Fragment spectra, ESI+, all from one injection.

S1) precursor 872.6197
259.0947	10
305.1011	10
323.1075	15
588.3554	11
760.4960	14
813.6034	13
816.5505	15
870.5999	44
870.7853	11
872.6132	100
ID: No formula scored well. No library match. RT 723 s.

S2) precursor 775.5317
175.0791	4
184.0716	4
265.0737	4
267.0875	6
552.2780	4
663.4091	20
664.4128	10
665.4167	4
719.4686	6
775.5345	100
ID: Neutral losses: C4H8 to 719.4686. No formula scored well. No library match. RT 724 s.

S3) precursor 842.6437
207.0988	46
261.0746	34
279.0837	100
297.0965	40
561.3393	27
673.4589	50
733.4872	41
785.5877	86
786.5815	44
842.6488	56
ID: Neutral losses: C4H8 to 786.5815. No formula scored well. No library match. RT 827 s.

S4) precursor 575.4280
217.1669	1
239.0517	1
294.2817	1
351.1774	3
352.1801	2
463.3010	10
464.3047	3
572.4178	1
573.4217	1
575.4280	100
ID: Likely formula C33H60O6 ([M+Na]+, ion C33H60NaO6+). This scan alone may not settle the call. (p = 0.72). RT 717 s.
Candidates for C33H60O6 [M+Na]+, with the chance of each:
0.22 tris(2-ethylhexyl) cyclohexane-1,2,4-tricarboxylate, CCCCC(CC)COC(=O)C1CCC(C(=O)OCC(CC)CCCC)C(C(=O)OCC(CC)CCCC)C1
0.07 tris(2-ethylhexyl) cyclohexane-1,3,5-tricarboxylate, CCCCC(CC)COC(=O)C1CC(C(=O)OCC(CC)CCCC)CC(C(=O)OCC(CC)CCCC)C1
0.03 tris(2-ethylhexyl) cyclohexane-1,2,3-tricarboxylate, CCCCC(CC)COC(=O)C1CCCC(C(=O)OCC(CC)CCCC)C1C(=O)OCC(CC)CCCC
0.68 something else

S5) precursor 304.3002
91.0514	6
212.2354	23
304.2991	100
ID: The ion is C21H38N+. This scan alone may not settle the call. RT 747 s.

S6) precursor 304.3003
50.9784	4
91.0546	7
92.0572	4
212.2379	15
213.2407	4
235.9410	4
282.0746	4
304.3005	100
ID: The ion is C21H38N+. Class: Benzene and substituted derivatives. This scan alone may not settle the call. (p = 0.98). RT 776 s.

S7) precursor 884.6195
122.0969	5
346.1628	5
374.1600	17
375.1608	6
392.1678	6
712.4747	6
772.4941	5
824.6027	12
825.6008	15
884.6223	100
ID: Neutral losses: C2H4O2 to 824.6027. Fragments with one fitting formula: 122.0969 C8H12N+. No formula scored well. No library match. RT 743 s.

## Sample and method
Sample origin: Tunicata
Instrument: Bruker Maxis qTOF
Preparation in this study: Tunicate extracts analysed on a Bruker Maxis qTOF mass spectrometer.
Material: tunicate extract
Setting: South Africa marine collection
Method: Bruker Maxis qTOF
Dataset: South African Tunicate Collection
MassIVE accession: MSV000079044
